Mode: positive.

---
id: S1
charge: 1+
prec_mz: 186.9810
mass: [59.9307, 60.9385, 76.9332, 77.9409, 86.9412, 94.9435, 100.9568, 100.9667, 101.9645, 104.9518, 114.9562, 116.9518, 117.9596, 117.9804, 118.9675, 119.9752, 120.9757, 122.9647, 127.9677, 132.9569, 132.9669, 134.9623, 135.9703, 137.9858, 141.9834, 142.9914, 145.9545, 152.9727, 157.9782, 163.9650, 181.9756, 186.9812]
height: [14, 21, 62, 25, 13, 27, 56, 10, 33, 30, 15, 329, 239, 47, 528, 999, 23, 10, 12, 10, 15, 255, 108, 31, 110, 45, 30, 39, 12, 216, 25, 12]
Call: Reads as inorganic or metal-containing ion. It comes off at 5.9 min.

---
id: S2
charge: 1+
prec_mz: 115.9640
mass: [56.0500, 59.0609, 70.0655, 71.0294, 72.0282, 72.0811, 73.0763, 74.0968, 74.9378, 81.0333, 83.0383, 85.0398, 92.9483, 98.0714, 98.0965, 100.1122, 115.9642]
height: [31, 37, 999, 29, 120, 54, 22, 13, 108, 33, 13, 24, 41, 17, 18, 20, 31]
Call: Reads as inorganic or metal-containing ion. This scan alone may not settle the call. It comes off at 6.0 min.

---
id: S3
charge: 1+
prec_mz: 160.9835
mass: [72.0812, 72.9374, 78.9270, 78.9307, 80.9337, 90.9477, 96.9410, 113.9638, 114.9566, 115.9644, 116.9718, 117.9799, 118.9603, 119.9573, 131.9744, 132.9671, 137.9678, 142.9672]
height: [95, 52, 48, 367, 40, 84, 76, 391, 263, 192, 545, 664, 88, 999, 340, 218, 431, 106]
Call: Reads as inorganic or metal-containing ion. It comes off at 6.0 min.

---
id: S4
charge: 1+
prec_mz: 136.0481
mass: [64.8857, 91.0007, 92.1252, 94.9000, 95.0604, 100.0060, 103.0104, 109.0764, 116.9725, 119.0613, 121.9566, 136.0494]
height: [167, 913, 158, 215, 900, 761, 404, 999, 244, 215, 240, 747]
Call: Ion formula C4H7N3NaO+; adduct and structure open. This ion alone may not settle the call. It comes off at 5.9 min.

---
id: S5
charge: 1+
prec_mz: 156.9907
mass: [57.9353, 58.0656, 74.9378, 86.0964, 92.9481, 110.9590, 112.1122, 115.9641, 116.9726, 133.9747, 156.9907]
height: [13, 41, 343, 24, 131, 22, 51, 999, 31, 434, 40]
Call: Reads as inorganic or metal-containing ion. It comes off at 5.9 min.

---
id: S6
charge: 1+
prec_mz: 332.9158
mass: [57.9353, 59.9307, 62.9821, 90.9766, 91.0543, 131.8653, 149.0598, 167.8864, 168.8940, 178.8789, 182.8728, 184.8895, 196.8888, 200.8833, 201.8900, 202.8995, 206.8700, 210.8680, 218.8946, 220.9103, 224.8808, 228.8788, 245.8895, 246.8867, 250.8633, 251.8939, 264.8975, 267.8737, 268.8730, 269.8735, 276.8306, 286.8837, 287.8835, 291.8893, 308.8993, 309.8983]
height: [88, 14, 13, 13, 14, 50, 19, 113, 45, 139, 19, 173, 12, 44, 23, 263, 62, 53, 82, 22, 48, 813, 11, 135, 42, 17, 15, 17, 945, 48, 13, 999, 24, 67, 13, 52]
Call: Reads as inorganic or metal-containing ion. It comes off at 6.0 min.

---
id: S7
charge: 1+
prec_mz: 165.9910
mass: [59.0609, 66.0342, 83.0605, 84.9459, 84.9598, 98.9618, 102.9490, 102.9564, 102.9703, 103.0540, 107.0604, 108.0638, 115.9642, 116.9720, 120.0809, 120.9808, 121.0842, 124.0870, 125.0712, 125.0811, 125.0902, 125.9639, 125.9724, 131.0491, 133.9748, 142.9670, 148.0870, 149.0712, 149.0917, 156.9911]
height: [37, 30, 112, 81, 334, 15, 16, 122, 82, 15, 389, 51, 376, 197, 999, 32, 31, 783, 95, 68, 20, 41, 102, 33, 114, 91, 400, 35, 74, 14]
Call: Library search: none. Formula: undetermined. It comes off at 6.0 min.

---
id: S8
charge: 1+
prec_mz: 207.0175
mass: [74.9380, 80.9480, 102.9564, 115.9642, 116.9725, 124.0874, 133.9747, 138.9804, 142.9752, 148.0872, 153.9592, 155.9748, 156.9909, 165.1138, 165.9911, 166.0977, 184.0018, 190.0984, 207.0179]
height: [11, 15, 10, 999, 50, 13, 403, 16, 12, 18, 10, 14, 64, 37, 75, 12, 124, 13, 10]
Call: Reads as inorganic or metal-containing ion. This scan alone may not settle the call. It comes off at 5.9 min.

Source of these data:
This injection: a blank or control run
